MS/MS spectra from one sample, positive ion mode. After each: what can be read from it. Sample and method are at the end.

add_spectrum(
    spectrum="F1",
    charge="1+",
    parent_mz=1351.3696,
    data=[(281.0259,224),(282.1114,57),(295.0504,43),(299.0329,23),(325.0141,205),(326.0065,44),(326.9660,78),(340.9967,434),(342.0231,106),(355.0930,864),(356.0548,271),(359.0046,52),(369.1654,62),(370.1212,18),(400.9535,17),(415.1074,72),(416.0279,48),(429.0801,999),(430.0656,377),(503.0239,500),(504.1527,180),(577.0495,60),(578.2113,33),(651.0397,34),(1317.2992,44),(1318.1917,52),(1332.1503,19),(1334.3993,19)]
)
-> Likely siloxane background ion. A better scan would help confirm this. Observed at 1577 s.

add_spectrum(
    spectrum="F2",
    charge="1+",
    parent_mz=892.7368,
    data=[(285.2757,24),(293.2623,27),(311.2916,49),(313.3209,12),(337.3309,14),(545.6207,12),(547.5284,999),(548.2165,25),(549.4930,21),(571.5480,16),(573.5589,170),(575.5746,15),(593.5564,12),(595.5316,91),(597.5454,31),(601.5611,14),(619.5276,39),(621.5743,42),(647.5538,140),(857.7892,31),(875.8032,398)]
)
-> Ion formula C57H98NO6+; adduct and structure open. A better scan would help confirm this. Observed at 1574 s.

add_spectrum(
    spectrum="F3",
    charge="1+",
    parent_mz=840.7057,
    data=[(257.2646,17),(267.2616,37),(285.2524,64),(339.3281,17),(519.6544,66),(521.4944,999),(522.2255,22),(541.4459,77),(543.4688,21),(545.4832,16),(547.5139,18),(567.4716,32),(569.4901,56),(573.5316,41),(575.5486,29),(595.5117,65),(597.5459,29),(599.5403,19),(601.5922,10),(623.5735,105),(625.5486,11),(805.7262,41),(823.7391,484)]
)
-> Ion formula probably C53H94NO6+. Likely class: Glycerolipids. Observed at 1555 s.
Fragment ions: 623.5735 C43H75O2+; 541.4459 C32H61O6+

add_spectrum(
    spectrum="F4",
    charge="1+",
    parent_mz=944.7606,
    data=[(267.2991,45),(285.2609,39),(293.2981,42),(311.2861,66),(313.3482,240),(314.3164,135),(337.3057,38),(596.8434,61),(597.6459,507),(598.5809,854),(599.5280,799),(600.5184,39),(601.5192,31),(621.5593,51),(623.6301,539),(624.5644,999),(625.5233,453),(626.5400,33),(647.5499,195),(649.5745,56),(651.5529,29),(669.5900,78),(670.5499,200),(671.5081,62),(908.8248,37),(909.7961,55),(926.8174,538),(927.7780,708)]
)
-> Ion formula probably C61H100NO6+. The selected precursor is its M+2 isotope peak. Observed at 1575 s.

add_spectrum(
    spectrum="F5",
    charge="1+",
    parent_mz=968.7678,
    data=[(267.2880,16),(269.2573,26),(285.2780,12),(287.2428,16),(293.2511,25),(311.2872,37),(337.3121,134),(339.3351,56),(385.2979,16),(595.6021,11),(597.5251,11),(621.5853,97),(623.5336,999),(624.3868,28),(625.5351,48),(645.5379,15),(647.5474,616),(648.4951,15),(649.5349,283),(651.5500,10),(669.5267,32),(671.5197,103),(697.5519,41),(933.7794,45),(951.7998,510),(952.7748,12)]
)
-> Ion formula probably C63H102NO6+. A better scan would help confirm this. Observed at 1570 s.

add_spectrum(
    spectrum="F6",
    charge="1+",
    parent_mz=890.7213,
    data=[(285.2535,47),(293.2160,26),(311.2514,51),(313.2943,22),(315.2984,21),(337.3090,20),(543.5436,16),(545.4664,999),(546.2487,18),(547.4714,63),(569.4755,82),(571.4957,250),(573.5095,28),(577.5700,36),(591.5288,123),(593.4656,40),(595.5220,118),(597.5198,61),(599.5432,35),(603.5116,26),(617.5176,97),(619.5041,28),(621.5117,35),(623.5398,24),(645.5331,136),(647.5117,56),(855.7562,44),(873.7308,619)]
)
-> Ion formula probably C57H96NO6+. Likely class: Glycerolipids. Observed at 1547 s.
Fragment ions: 645.5331 C40H71NO5+•; 595.5220 C44H67+; 571.4957 C37H65NO3+•; 569.4755 C34H65O6+

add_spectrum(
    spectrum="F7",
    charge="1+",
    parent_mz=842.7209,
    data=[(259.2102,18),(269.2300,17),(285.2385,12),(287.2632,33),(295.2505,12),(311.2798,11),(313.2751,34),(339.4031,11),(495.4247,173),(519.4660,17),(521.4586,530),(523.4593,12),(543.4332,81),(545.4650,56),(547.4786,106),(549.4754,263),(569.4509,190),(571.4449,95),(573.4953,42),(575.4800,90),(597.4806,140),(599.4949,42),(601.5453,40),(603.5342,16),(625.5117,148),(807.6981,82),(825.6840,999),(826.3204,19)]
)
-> Ion formula C53H96NO6+; adduct and structure open. Observed at 1581 s.

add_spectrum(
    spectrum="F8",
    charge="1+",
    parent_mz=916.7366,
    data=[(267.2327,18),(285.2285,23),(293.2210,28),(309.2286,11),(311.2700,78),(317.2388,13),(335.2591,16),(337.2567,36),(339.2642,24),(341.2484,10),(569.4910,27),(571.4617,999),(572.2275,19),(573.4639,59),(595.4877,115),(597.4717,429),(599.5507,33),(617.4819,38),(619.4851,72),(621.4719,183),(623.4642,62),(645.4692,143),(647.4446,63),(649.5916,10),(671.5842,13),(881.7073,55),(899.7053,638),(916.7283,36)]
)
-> Ion formula probably C59H98NO6+. Observed at 1550 s.

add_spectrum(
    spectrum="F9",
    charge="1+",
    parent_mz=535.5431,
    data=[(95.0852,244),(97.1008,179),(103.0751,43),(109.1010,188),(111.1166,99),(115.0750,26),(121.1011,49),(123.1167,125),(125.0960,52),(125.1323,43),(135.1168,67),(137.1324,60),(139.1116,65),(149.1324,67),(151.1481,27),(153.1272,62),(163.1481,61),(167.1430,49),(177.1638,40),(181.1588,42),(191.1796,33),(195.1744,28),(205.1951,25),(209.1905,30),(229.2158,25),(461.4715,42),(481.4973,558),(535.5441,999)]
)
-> Ion formula probably C36H71O2+. A better scan would help confirm this. Observed at 1552 s.
Fragment ions: 535.5441 precursor; 481.4973 C32H65O2+ loss of C4H6; 461.4715 C32H61O+ loss of C4H10O; 229.2158 C14H29O2+; 209.1905 C14H25O+; 205.1951 C15H25+; 195.1744 C13H23O+; 191.1796 C14H23+; 181.1588 C12H21O+; 177.1638 C13H21+; 167.1430 C11H19O+; 163.1481 C12H19+; 153.1272 C10H17O+; 151.1481 C11H19+; 149.1324 C11H17+; 139.1116 C9H15O+; 137.1324 C10H17+; 135.1168 C10H15+; 125.1323 C9H17+; 125.0960 C8H13O+; 123.1167 C9H15+; 121.1011 C9H13+; 115.0750 C6H11O2+; 111.1166 C8H15+; 109.1010 C8H13+; 103.0751 C5H11O2+; 97.1008 C7H13+; 95.0852 C7H11+

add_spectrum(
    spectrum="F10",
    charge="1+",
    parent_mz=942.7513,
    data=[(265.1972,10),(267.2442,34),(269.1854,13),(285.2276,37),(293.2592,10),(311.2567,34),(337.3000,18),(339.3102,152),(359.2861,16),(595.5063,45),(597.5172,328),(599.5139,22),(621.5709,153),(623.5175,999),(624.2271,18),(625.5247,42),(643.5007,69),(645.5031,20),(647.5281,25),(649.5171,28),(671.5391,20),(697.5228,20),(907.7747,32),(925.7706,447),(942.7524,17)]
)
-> Ion formula probably C61H100NO6+. Observed at 1564 s.
Fragment ions: 942.7524 precursor; 623.5175 C45H67O+; 595.5063 C40H67O3+

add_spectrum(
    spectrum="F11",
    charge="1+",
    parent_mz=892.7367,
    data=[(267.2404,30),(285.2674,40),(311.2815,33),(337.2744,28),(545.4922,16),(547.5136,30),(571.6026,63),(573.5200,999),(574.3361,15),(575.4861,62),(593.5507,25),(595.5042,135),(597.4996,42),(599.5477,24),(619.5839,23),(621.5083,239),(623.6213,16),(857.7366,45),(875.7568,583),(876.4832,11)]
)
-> Ion formula C57H98NO6+; adduct and structure open. A better scan would help confirm this. Observed at 1564 s.

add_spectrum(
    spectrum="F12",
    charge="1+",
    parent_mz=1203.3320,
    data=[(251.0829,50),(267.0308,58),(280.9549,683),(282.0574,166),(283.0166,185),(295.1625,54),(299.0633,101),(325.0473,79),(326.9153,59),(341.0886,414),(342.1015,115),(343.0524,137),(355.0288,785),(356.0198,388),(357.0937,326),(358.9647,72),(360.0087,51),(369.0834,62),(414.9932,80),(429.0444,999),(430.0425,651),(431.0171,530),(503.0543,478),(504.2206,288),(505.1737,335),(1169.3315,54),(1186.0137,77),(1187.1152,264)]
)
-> Likely siloxane background ion. A better scan would help confirm this. Observed at 1549 s.

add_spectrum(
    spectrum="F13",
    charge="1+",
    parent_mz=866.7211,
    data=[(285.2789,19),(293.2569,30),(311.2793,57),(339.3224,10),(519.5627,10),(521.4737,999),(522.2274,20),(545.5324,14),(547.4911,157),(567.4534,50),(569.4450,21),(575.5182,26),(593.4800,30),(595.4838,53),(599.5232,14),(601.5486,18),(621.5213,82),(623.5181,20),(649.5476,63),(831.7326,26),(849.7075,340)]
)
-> Ion formula probably C55H96NO6+. Observed at 1567 s.

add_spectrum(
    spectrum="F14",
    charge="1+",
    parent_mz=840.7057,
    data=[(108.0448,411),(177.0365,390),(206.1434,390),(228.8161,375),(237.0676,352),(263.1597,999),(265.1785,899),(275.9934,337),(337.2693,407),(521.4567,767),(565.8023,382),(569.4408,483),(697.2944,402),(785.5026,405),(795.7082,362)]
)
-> Ion formula probably C53H94NO6+. Observed at 1555 s.

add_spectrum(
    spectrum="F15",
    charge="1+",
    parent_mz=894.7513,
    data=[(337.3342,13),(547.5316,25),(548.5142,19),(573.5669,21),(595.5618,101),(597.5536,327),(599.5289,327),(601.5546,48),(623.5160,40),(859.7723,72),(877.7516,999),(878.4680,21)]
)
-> Ion formula probably C57H100NO6+. Observed at 1581 s.
Fragment ions: 877.7516 C57H99NO5+•; 601.5546 C40H73O3+; 599.5289 C39H69NO3+•

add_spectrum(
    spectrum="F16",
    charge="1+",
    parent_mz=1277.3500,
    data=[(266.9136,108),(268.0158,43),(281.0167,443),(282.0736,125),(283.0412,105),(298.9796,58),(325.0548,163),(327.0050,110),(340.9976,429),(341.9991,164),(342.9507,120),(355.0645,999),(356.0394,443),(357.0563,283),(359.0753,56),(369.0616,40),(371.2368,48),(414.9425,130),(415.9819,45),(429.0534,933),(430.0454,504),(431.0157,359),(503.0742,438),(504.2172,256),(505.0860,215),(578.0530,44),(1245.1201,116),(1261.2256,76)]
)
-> Likely siloxane background ion. A better scan would help confirm this. Observed at 1560 s.

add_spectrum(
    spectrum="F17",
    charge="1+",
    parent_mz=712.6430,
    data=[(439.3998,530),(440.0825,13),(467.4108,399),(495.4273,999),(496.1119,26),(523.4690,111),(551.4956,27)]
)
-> Ion formula C43H86NO6+; adduct and structure open. Likely class: Glycerolipids. A better scan would help confirm this. Observed at 1547 s.
Fragment ions: 467.4108 C29H55O4+

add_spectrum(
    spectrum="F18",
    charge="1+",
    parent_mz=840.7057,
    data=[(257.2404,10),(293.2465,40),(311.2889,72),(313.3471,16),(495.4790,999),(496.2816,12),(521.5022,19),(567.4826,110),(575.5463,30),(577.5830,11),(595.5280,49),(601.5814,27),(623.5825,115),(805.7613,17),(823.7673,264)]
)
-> Ion formula C53H94NO6+; adduct and structure open. Likely class: Glycerolipids. A better scan would help confirm this. Observed at 1567 s.
Fragment ions: 595.5280 C37H71O5+; 495.4790 C35H61N+•; 293.2465 C19H33O2+

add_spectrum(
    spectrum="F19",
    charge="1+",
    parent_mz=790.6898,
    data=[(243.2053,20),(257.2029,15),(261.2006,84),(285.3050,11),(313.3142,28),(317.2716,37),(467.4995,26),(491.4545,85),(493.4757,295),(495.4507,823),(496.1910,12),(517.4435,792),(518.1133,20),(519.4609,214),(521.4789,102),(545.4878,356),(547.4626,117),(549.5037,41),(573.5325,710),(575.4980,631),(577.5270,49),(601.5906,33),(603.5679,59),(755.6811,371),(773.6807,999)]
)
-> Ion formula probably C49H92NO6+. Observed at 1565 s.

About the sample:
Sample origin: Homo sapiens
Run details: material: plasma; extract: modified Folch chloroform/methanol; method: LC-MS positive mode, Orbitrap Velos, CSH column
Study: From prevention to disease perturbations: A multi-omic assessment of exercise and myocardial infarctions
